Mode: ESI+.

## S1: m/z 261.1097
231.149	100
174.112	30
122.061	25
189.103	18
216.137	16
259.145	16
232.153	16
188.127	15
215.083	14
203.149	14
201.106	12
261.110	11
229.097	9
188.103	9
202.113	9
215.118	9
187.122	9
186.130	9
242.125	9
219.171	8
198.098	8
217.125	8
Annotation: No confident formula. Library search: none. Retention 276 s.

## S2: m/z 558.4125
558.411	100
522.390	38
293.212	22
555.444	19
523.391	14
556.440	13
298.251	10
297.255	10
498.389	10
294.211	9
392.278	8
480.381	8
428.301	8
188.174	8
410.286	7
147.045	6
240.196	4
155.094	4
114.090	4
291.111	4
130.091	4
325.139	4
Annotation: Losses from the precursor: 2 H2O to 522.390, C2H4O2 to 498.389. No confident formula. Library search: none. Retention 269 s.

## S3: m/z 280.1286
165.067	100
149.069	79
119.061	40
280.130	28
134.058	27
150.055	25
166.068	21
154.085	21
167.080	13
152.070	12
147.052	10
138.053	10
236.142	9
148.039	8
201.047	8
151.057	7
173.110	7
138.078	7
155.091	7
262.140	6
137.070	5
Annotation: Assigned ions: 149.069 C8H9N2O+, 119.061 C7H7N2+. Composition C13H18N3O4+; not identified further. Retention 155 s.
Chance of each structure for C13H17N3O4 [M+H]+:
Cc1ncc(CO)c(C=NN2CCCC2C(=O)O)c1O (in silico) (12%)
other (88%)

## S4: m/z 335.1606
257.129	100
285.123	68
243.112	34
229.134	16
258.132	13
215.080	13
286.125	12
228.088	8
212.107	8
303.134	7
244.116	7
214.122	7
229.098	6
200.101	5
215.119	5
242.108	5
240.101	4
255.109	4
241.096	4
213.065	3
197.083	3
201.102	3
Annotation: Fragment formulas: 303.134 C16H19N2O4+, 285.123 C16H17N2O3+, 243.112 C14H15N2O2+, 215.080 C12H11N2O2+, 214.122 C14H16NO+, 212.107 C14H14NO+. Likely formula C17H22N2O5 ([M+H]+, ion C17H23N2O5+). Retention 237 s.

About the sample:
Source: Ceratotherium simum simum
MS platform: maXis
Preparation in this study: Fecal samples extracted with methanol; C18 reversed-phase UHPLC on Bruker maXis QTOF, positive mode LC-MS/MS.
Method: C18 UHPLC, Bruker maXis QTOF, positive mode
Extract: methanol
Material: feces
Study: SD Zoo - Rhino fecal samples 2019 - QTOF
Tags: rhino, transition, fecal metabolome
